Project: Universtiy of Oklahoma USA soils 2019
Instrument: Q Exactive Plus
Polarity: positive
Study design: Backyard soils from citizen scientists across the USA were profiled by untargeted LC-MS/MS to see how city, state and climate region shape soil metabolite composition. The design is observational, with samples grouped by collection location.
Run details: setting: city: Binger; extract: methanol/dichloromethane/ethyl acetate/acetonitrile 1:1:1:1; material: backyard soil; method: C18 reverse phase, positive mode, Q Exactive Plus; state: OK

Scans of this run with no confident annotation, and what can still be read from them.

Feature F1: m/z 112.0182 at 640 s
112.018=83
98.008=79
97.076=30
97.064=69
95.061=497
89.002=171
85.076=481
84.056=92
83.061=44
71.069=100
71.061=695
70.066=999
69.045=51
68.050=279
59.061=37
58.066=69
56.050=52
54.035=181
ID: Unknown.

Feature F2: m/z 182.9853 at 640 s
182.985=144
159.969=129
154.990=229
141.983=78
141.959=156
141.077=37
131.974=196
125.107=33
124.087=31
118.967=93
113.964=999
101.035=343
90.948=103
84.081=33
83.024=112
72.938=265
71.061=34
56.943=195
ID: Reads as iron adduct ion (FeC5H7N2O2+).

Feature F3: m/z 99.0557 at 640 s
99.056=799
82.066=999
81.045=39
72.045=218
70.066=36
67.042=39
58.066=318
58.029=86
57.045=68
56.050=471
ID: Likely formula C4H6N2O ([M+H]+, ion C4H7N2O+).

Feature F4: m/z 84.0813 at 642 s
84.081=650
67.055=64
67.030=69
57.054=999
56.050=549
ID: Likely formula C5H9N ([M+H]+, ion C5H10N+).

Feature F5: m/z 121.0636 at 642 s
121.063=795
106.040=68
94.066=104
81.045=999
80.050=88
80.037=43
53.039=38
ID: Fragments with one fitting formula: 81.045 C4H5N2+, 80.050 C5H6N+.

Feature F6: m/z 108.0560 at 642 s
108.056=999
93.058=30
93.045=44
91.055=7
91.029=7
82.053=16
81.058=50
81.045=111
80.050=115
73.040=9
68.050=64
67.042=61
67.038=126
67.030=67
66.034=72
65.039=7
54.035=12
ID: Ion formula C5H6N3+; adduct and structure open.

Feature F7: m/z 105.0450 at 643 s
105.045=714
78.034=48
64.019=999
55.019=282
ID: Ion formula probably C6H5N2+. A better scan would help confirm this.
Fragment ions: 64.019: C4H2N+ loss of C2H3N | 78.034: C5H4N+ loss of HCN | 105.045: precursor

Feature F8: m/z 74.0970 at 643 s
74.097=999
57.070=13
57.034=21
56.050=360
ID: Ion formula probably C4H12N+. Possibly formed in the source.

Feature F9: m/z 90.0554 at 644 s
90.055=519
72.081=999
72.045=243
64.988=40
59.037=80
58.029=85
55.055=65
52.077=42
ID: Ion formula probably C3H8NO2+.

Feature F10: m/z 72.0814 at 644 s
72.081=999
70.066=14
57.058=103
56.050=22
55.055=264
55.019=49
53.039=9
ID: Likely formula C4H9N ([M+H]+, ion C4H10N+).
Fragment ions: 55.055: C4H7+ loss of NH3 | 56.050: C3H6N+ loss of CH4 | 72.081: precursor
Possible structures (probability): 24% Pyrrolidine, C1CCNC1 as [M+H]+ | 5% 1-amino-2-methylpropan-2-ol, CC(C)(O)CN as [M+H-H2O]+ | 71% other

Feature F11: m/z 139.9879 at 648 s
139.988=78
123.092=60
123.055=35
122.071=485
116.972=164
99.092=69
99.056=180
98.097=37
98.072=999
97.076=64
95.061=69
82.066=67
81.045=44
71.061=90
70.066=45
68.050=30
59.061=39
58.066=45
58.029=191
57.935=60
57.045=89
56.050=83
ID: No annotation.

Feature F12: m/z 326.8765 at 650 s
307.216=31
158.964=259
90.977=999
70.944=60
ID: Reads as salt cluster ion (C2H4O4Cl2F3Na3K+).

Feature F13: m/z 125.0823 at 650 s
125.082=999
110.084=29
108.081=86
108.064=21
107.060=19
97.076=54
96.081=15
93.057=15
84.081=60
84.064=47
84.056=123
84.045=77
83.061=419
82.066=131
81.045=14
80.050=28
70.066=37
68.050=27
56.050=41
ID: Candidate ion formulas, none certain: C5H9N4+ (score 0.45, explains 60%). Fragments with one fitting formula: 108.081 C7H10N+, 97.076 C5H9N2+, 84.081 C5H10N+, 84.045 C4H6NO+, 83.061 C4H7N2+, 82.066 C5H8N+, 80.050 C5H6N+, 70.066 C4H8N+, 68.050 C4H6N+, 56.050 C3H6N+. Commonly read as 84.045 (glutamate or glutamine fragment), though other structures fit.

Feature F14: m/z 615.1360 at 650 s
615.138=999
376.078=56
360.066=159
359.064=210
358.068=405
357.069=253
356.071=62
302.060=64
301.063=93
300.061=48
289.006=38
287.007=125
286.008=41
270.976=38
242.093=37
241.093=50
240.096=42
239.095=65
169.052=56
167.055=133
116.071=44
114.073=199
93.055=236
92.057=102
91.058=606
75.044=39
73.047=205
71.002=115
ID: Fragments with one fitting formula: 116.071 C5H10NO2+, 93.055 C3H9O3+, 75.044 C3H7O2+.

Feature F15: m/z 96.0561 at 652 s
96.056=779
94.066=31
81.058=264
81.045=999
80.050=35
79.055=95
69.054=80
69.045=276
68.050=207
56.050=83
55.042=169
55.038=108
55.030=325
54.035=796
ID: Ion formula probably C4H6N3+.

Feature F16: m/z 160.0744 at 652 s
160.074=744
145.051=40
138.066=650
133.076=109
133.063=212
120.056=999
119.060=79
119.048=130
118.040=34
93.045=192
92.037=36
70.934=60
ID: Neutral losses: HCN to 133.063. Fragments with one fitting formula: 119.060 C7H7N2+, 93.045 C5H5N2+.

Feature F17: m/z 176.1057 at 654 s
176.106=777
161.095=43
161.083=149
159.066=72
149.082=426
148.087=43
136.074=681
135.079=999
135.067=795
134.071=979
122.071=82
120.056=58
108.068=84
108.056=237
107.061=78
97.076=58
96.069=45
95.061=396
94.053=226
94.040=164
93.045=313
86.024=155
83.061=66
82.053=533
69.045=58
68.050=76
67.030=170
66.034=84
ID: Fragments with one fitting formula: 107.061 C6H7N2+, 68.050 C4H6N+, 66.034 C4H4N+.

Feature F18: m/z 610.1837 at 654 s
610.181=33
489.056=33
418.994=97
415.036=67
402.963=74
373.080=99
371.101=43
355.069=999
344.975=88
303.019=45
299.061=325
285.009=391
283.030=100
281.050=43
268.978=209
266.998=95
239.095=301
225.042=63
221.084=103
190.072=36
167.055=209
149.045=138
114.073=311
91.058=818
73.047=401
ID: Reads as siloxane background ion.

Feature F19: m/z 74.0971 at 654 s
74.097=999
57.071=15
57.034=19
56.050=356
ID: Ion formula probably C4H12N+. Possibly formed in the source.
